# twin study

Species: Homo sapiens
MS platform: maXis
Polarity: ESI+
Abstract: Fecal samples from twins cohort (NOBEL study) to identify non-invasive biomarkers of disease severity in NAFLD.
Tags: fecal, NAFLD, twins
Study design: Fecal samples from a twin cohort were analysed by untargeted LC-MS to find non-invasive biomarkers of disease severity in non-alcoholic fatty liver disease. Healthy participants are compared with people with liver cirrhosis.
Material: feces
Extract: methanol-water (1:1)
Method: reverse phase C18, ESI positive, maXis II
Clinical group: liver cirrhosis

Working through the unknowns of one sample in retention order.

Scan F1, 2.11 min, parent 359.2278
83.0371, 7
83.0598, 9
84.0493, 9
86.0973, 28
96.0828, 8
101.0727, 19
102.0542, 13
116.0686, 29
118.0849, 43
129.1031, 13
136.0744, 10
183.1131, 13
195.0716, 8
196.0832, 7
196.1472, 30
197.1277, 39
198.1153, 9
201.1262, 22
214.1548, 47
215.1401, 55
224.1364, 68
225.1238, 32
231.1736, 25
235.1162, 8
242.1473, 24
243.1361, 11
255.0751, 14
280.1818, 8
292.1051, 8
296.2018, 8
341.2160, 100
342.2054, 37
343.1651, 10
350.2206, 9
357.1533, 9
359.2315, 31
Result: Best ion formula, uncertain: C16H31N4O5+.
Assigned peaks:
  m/z 359.2315 C16H31N4O5+ (precursor)
  m/z 341.2160 C16H29N4O4+
  m/z 243.1361 C14H17N3O+•
  m/z 242.1473 C11H20N3O3+
  m/z 231.1736 C14H21N3+•
  m/z 225.1238 C11H17N2O3+
  m/z 215.1401 C13H17N3+•
  m/z 214.1548 C10H20N3O2+
  m/z 201.1262 C14H17O+
  m/z 197.1277 C10H17N2O2+
  m/z 195.0716 C4H11N4O5+
  m/z 183.1131 C9H15N2O2+
  m/z 136.0744 C8H10NO+
  m/z 118.0849 C5H12NO2+
  m/z 102.0542 C4H8NO2+
  m/z 86.0973 C5H12N+
  m/z 83.0598 C4H7N2+
Candidates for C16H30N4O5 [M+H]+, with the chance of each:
  CC(C)CC(NC=O)C(=O)NC(CCN)C(=O)NC(C(=O)O)C(C)C (in silico) (0.09)
  Gln-Ile-Val, CCC(C)C(NC(=O)C(N)CCC(N)=O)C(=O)NC(C(=O)O)C(C)C (0.03)
  something else (0.88)

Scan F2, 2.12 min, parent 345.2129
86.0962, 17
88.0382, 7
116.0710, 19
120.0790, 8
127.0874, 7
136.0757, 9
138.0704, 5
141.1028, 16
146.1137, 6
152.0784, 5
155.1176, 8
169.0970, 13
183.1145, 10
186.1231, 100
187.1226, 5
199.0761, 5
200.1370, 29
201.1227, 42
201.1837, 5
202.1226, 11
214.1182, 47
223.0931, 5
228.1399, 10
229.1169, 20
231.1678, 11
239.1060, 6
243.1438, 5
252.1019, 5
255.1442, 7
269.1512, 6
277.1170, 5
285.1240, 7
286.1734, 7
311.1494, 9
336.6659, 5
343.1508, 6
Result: Best ion formula, uncertain: C15H29N4O5+.
Assigned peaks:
  m/z 286.1734 C13H24N3O4+
  m/z 255.1442 C11H19N4O3+
  m/z 243.1438 C10H19N4O3+
  m/z 231.1678 C11H23N2O3+
  m/z 229.1169 C10H17N2O4+
  m/z 214.1182 C9H16N3O3+
  m/z 202.1226 C13H16NO+
  m/z 201.1837 C12H25O2+
  m/z 201.1227 C9H17N2O3+
  m/z 200.1370 C9H18N3O2+
  m/z 187.1226 C12H15N2+
  m/z 186.1231 C8H16N3O2+
  m/z 169.0970 C8H13N2O2+
  m/z 155.1176 C8H15N2O+
  m/z 141.1028 C7H13N2O+
  m/z 136.0757 C8H10NO+
  m/z 127.0874 C6H11N2O+
  m/z 120.0790 C8H10N+
  m/z 116.0710 C5H10NO2+
  m/z 88.0382 C3H6NO2+
  m/z 86.0962 C5H12N+
Candidates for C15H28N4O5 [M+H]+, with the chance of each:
  Asn-Val-Ile, CCC(C)C(NC(=O)C(NC(=O)C(N)CC(N)=O)C(C)C)C(=O)O (0.08)
  Val-Asn-Ile, CCC(C)C(NC(=O)C(CC(N)=O)NC(=O)C(N)C(C)C)C(=O)O (0.04)
  Asn-Val-Leu, CC(C)CC(NC(=O)C(NC(=O)C(N)CC(N)=O)C(C)C)C(=O)O (0.04)
  something else (0.84)

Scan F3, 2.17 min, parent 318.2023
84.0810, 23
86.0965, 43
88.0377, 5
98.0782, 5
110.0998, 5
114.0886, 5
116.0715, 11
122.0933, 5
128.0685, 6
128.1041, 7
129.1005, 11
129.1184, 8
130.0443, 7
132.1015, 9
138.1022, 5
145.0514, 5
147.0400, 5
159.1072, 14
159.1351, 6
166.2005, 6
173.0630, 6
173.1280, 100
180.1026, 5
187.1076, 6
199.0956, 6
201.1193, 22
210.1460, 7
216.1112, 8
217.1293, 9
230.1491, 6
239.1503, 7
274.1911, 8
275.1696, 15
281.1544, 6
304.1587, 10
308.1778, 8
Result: Ion C14H28N3O5+, likely [M+H]+ of C14H27N3O5; structure open. A better scan would help confirm this.
Assigned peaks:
  m/z 230.1491 C10H20N3O3+
  m/z 216.1112 C12H14N3O+
  m/z 199.0956 C10H15O4+
  m/z 187.1076 C8H15N2O3+
  m/z 173.1280 C8H17N2O2+
  m/z 147.0400 C4H7N2O4+
  m/z 138.1022 C7H12N3+
  m/z 132.1015 C6H14NO2+
  m/z 129.1005 C6H13N2O+
  m/z 86.0965 C5H12N+
  m/z 84.0810 C5H10N+
Candidates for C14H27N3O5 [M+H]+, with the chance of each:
  Ser-Ile-Val, CCC(C)C(NC(=O)C(N)CO)C(=O)NC(C(=O)O)C(C)C (0.21)
  Ser-Leu-Val, CC(C)CC(NC(=O)C(N)CO)C(=O)NC(C(=O)O)C(C)C (0.15)
  Leu-Ser-Val, CC(C)CC(N)C(=O)NC(CO)C(=O)NC(C(=O)O)C(C)C (0.03)
  something else (0.61)

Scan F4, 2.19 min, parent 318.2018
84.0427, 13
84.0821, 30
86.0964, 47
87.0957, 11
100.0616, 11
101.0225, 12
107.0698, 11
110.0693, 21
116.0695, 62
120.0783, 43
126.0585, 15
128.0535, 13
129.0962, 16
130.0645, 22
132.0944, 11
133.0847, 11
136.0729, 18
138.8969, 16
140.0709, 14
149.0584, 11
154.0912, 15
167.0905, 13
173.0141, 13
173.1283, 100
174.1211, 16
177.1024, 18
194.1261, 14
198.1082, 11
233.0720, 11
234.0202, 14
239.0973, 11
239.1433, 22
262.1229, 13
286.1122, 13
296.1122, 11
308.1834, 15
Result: Ion C14H28N3O5+, likely [M+H]+ of C14H27N3O5; structure open. A better scan would help confirm this.
Assigned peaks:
  m/z 198.1082 C5H16N3O5+
  m/z 173.1283 C8H17N2O2+
  m/z 167.0905 C6H15O5+
  m/z 149.0584 C9H9O2+
  m/z 140.0709 C7H10NO2+
  m/z 133.0847 C6H13O3+
  m/z 130.0645 C9H8N+
  m/z 116.0695 C5H10NO2+
  m/z 107.0698 C4H11O3+
  m/z 101.0225 C4H5O3+
  m/z 86.0964 C5H12N+
Candidates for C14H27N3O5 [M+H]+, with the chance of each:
  Ser-Val-Ile, CCC(C)C(NC(=O)C(NC(=O)C(N)CO)C(C)C)C(=O)O (0.07)
  Ser-Val-Leu, CC(C)CC(NC(=O)C(NC(=O)C(N)CO)C(C)C)C(=O)O (0.06)
  Ser-Leu-Val, CC(C)CC(NC(=O)C(N)CO)C(=O)NC(C(=O)O)C(C)C (0.05)
  something else (0.82)

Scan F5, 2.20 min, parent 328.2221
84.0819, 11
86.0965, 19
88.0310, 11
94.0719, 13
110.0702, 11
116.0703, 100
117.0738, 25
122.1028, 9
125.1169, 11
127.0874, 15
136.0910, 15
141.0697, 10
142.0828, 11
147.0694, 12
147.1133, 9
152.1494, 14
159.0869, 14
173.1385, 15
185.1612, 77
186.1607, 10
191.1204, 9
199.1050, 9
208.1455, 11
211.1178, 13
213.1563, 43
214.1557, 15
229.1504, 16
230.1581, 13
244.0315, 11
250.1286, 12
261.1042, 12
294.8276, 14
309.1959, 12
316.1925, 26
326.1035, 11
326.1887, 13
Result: Ion C16H30N3O4+, likely [M+H]+ of C16H29N3O4; structure open.

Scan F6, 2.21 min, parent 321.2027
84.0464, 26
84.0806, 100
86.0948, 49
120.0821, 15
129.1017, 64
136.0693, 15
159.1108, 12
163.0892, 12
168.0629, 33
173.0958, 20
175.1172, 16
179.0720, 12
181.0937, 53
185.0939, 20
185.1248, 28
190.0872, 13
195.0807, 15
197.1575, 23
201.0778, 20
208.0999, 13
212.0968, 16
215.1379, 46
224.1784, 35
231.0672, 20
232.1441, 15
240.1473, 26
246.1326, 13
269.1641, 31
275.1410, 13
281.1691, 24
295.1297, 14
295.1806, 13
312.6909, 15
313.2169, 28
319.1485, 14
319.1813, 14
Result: Small ions: 84.0806 C5H10N+.

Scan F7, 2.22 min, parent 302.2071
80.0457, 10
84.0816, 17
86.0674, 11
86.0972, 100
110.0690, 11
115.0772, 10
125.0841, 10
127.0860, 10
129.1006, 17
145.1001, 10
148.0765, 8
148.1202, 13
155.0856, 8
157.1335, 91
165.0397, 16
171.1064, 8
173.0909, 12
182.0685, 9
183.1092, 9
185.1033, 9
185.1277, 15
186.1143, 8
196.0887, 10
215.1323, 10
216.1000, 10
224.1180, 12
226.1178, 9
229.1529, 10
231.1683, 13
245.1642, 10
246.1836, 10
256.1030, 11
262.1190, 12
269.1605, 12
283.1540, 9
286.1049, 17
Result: Best ion formula, uncertain: C14H28N3O4+.
Assigned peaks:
  m/z 269.1605 C14H23NO4+•
  m/z 231.1683 C11H23N2O3+
  m/z 229.1529 C11H21N2O3+
  m/z 185.1277 C9H17N2O2+
  m/z 173.0909 C7H13N2O3+
  m/z 157.1335 C8H17N2O+
  m/z 155.0856 C12H11+
  m/z 145.1001 C11H13+
  m/z 129.1006 C6H13N2O+
  m/z 127.0860 C6H11N2O+
  m/z 86.0972 C5H12N+
  m/z 84.0816 C5H10N+
Candidates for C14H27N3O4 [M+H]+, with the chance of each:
  Ile-Ala-Val, CCC(C)C(N)C(=O)NC(C)C(=O)NC(C(=O)O)C(C)C (0.05)
  Leu-Ala-Val, CC(C)CC(N)C(=O)NC(C)C(=O)NC(C(=O)O)C(C)C (0.05)
  Ala-Leu-Val, CC(C)CC(NC(=O)C(C)N)C(=O)NC(C(=O)O)C(C)C (0.04)
  Ala-Ile-Val, CCC(C)C(NC(=O)C(C)N)C(=O)NC(C(=O)O)C(C)C (0.04)
  something else (0.82)

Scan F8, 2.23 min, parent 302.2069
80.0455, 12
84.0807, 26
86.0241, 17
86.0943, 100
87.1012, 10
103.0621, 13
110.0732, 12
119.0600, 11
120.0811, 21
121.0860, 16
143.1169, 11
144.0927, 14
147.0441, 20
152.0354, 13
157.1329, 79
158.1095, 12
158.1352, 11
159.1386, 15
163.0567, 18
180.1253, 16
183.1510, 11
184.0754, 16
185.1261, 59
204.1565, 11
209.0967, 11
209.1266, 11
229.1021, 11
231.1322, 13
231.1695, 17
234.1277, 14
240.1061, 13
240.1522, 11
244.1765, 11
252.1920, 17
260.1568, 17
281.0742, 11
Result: Ion C14H28N3O4+, likely [M+H]+ of C14H27N3O4; structure open. A better scan would help confirm this.
Assigned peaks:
  m/z 252.1920 C10H26N3O4+
  m/z 231.1695 C11H23N2O3+
  m/z 231.1322 C10H19N2O4+
  m/z 209.1266 C11H17N2O2+
  m/z 180.1253 C10H16N2O+•
  m/z 159.1386 C9H19O2+
  m/z 158.1095 C12H14+•
  m/z 157.1329 C8H17N2O+
  m/z 147.0441 C9H7O2+
  m/z 144.0927 C11H12+•
  m/z 143.1169 C7H15N2O+
  m/z 121.0860 C5H13O3+
  m/z 120.0811 C8H10N+
  m/z 119.0600 C7H7N2+
  m/z 86.0241 C3H4NO2+
  m/z 84.0807 C5H10N+
Candidates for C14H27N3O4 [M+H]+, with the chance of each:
  Ala-Ile-Val, CCC(C)C(NC(=O)C(C)N)C(=O)NC(C(=O)O)C(C)C (0.28)
  Ile-Ala-Val, CCC(C)C(N)C(=O)NC(C)C(=O)NC(C(=O)O)C(C)C (0.14)
  Leu-Ala-Val, CC(C)CC(N)C(=O)NC(C)C(=O)NC(C(=O)O)C(C)C (0.09)
  Ala-Leu-Val, CC(C)CC(NC(=O)C(C)N)C(=O)NC(C(=O)O)C(C)C (0.07)
  something else (0.42)
